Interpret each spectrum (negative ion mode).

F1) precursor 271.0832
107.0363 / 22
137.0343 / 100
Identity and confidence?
Ion formula C13H11N4O3-; adduct and structure open.

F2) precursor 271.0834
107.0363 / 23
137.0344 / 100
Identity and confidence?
Tentative composition C13H11N4O3-.

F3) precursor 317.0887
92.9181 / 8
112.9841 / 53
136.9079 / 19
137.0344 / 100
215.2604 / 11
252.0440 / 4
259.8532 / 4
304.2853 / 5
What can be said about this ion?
Tentative composition C14H13N4O5-.

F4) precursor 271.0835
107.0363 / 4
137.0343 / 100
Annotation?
Ion formula C13H11N4O3-; adduct and structure open.

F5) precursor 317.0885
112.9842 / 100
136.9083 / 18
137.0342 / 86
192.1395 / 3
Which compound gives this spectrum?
Tentative composition C14H13N4O5-. Much of the strong signal is not assigned to this ion.

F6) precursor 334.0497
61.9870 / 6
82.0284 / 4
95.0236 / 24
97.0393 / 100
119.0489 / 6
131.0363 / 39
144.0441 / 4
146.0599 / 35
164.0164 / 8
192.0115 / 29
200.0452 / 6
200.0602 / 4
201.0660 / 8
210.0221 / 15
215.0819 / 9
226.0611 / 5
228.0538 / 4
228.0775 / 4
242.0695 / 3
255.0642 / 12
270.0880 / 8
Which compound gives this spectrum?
C14H13N3O5S, seen as [M-H]-; assigned to isoxicam, Cc1cc(NC(=O)C2=C(O)c3ccccc3S(=O)(=O)N2C)no1.

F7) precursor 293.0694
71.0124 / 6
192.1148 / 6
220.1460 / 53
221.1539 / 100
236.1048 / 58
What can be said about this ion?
Ion formula C14H14ClN2O3-; adduct and structure open. Another ion of the same compound would help confirm this. Much of the strong signal is not assigned to this ion.

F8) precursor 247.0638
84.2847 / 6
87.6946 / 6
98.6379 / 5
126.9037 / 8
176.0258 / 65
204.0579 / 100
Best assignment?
[M-H]- of C13H13ClN2O, probably Selisistat, NC(=O)C1CCCc2c1[nH]c1ccc(Cl)cc21.
Possible structures for C13H13ClN2O [M-H]- (probability): 0.82 Selisistat, NC(=O)C1CCCc2c1[nH]c1ccc(Cl)cc21; 0.18 something else
Fragment ions: 204.0579 C12H11ClN- (loss of HNCO)

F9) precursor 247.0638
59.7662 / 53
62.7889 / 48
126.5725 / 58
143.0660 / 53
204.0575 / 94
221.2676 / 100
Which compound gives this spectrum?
Tentative composition C13H12ClN2O-. This scan alone may not settle the call. Much of the strong signal is not assigned to this ion.

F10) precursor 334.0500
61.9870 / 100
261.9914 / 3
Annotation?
Ion formula C14H12N3O5S-; adduct and structure open. This scan alone may not settle the call.

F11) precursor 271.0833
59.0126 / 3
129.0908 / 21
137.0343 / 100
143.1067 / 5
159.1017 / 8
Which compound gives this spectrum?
Ion formula C13H11N4O3-; adduct and structure open.

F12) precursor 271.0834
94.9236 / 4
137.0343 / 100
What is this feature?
Ion formula C13H11N4O3-; adduct and structure open.

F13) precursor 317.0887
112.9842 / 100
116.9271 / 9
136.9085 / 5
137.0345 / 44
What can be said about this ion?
Tentative composition C14H13N4O5-. Much of the strong signal is not assigned to this ion.

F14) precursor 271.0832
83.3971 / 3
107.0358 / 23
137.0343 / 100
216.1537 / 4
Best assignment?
Tentative composition C13H11N4O3-.

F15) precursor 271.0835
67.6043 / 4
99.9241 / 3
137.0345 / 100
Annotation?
Tentative composition C13H11N4O3-.
